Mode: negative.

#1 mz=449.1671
VERY STRONG (above 50% of base peak): 59.014 [C2H3O2-]
STRONG (15-50%): 227.093 [C11H15O5-]
MEDIUM (4-15%): 137.025 [C7H5O3-],212.069
WEAK (below 4%): 153.056
Annotation: Best ion formula, uncertain: C19H29O12-. Energy setting: 27.5.

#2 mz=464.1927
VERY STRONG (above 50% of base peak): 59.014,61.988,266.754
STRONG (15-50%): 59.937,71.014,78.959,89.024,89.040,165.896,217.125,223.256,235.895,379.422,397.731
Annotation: Best ion formula, uncertain: C23H30NO9-. Energy setting: 27.5.

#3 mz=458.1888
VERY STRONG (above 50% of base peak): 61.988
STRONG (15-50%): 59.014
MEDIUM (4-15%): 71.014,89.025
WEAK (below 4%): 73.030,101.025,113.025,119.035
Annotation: Tentative formulas, best first: C17H32NO13-, score 0.75. If C17H32NO13-: assigned ions: 89.025 C3H5O3-, 71.014 C3H3O2-, 59.014 C2H3O2-. Energy setting: 27.5.

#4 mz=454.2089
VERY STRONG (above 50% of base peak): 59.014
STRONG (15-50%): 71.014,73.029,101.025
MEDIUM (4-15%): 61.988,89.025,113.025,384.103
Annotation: Tentative formulas, best first: C22H32NO9-, score 0.87. If C22H32NO9-: peaks explained: 113.025 C5H5O3-, 101.025 C4H5O3-, 89.025 C3H5O3-, 73.029 C3H5O2-, 71.014 C3H3O2-, 59.014 C2H3O2-. Energy setting: 27.5.

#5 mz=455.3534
VERY STRONG (above 50% of base peak): 455.354 [precursor]
WEAK (below 4%): 60.993 [CHO3-],70.900,375.308,391.301 [C28H39O-],409.349 [C29H45O-],437.342
Annotation: Ion formula C30H47O3-; adduct and structure open. Likely class: Prenol lipids. Energy setting: 27.5.

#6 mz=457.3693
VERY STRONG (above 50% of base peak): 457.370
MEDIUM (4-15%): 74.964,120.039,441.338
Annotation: Ion formula C30H49O3-; adduct and structure open. Energy setting: 27.5.

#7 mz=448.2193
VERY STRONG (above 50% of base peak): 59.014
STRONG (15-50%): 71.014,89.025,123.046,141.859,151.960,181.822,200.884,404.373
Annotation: Tentative formulas, best first: C20H34NO10-, score 0.72. If C20H34NO10-: main product ions: 123.046 C7H7O2-, 89.025 C3H5O3-, 71.014 C3H3O2-, 59.014 C2H3O2-. Energy setting: 27.5.

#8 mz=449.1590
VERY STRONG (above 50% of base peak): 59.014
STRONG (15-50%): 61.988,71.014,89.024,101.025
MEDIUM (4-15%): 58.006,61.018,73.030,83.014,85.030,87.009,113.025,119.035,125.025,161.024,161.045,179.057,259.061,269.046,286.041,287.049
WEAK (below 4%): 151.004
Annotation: Small ions: 125.025 C6H5O3-, 119.035 C4H7O4-, 113.025 C5H5O3-, 101.025 C4H5O3-, 89.024 C3H5O3-, 85.030 C4H5O2-, 73.030 C3H5O2-, 71.014 C3H3O2-, 59.014 C2H3O2-. Often a marker: 89.024 (lactate); isomers are possible. Energy setting: 27.5.

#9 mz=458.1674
VERY STRONG (above 50% of base peak): 59.014 [C2H3O2-],71.014 [C3H3O2-],89.025 [C3H5O3-],149.046 [C5H9O5-]
STRONG (15-50%): 101.024 [C4H5O3-],131.035 [C5H7O4-],191.056 [C7H11O6-]
MEDIUM (4-15%): 58.006,73.029 [C3H5O2-],85.030 [C4H5O2-],87.009 [C3H3O3-],97.030 [C5H5O2-],109.029 [C6H5O2-],113.025 [C5H5O3-],119.035 [C4H7O4-],154.999,161.061 [C10H9O2-],166.055,209.028,366.074,415.159
Annotation: Best ion formula, uncertain: C20H28NO11-. Energy setting: 27.5.

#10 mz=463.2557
VERY STRONG (above 50% of base peak): 59.014 [C2H3O2-],463.255 [precursor]
STRONG (15-50%): 71.014 [C3H3O2-],89.025 [C3H5O3-],301.202 [C16H29O5-]
MEDIUM (4-15%): 73.029 [C3H5O2-],85.030 [C4H5O2-],101.025 [C4H5O3-],113.025 [C5H5O3-],119.035 [C4H7O4-],129.093 [C7H13O2-],136.077,257.130,301.120,315.135,421.207
WEAK (below 4%): 61.988,83.014 [C4H3O2-],99.082 [C6H11O-],125.098 [C8H13O-],283.191,301.035
Annotation: Likely formula C22H40O10 ([M-H]-, ion C22H39O10-). Energy setting: 27.5.

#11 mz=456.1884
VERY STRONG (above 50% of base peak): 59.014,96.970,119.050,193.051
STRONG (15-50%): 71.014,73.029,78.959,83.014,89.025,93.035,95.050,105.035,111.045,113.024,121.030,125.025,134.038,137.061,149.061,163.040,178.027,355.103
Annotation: Small ions: 125.025 C6H5O3-, 113.024 C5H5O3-, 111.045 C6H7O2-, 95.050 C6H7O-, 93.035 C6H5O-, 89.025 C3H5O3-, 83.014 C4H3O2-, 73.029 C3H5O2-, 71.014 C3H3O2-, 59.014 C2H3O2-. Often a marker: 113.024 (hexuronic acid or hexose fragment), 93.035 (phenolate), 89.025 (lactate); isomers are possible. Energy setting: 27.5.

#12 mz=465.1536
VERY STRONG (above 50% of base peak): 59.014 [C2H3O2-]
MEDIUM (4-15%): 69.101,71.014 [C3H3O2-],89.025 [C3H5O3-],101.025 [C4H5O3-],119.035 [C4H7O4-],125.025 [C6H5O3-],179.056 [C6H11O6-],285.041
WEAK (below 4%): 61.988,113.025,135.045,161.045,191.057,303.051,375.071,405.212,465.153 [precursor]
Annotation: Likely formula C20H30O10 ([M+Cl]-, ion C20H30ClO10-). Energy setting: 27.5.
Chance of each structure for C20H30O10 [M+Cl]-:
CC(C=CC(=O)O)=CC=CCC(OC1OC(CO)C(O)C(O)C1O)C(C)CC(=O)O (21%)
something else (79%)

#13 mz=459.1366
VERY STRONG (above 50% of base peak): 117.020 [C4H5O4-]
STRONG (15-50%): 73.030 [C3H5O2-]
MEDIUM (4-15%): 59.014 [C2H3O2-],99.009 [C4H3O3-],116.929
WEAK (below 4%): 71.014,75.009,128.036,130.088,159.015,166.052
Annotation: Best ion formula, uncertain: C16H27O15-. Energy setting: 27.5.

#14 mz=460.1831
VERY STRONG (above 50% of base peak): 61.988
STRONG (15-50%): 59.014 [C2H3O2-],255.030,283.025,284.033,299.056
MEDIUM (4-15%): 69.064,71.014 [C3H3O2-],297.040,298.049,446.085
WEAK (below 4%): 89.025,161.045,269.047,299.023
Annotation: Best ion formula, uncertain: C20H30NO11-. Energy setting: 27.5.

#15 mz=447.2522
VERY STRONG (above 50% of base peak): 279.233 [C18H31O2-]
MEDIUM (4-15%): 78.959 [O3P-],110.986 [CH4O4P-],280.237,447.252 [precursor]
WEAK (below 4%): 167.012,185.022,285.040
Annotation: [M-H]- of C22H41O7P; a weak lead is CCCCCC=CCC=CCCCCCCCC(=O)OCC(O)COP(=O)(O)OC or something close to it. Likely class: Glycerophospholipids. Energy setting: 27.5.
Chance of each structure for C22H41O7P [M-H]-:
CCCCCC=CCC=CCCCCCCCC(=O)OCC(O)COP(=O)(O)OC (55%)
CCCCCC=CCC=CCCCCCCCC(=O)OC(CO)COP(=O)(O)OC (in silico) (6%)
something else (39%)

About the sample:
Source given for the study: Platycodon grandiflorus
Acquired on: Q Exactive
Project: Reference metabolome of Platycodon grandiflorus, several tissues, redundant spectra removed
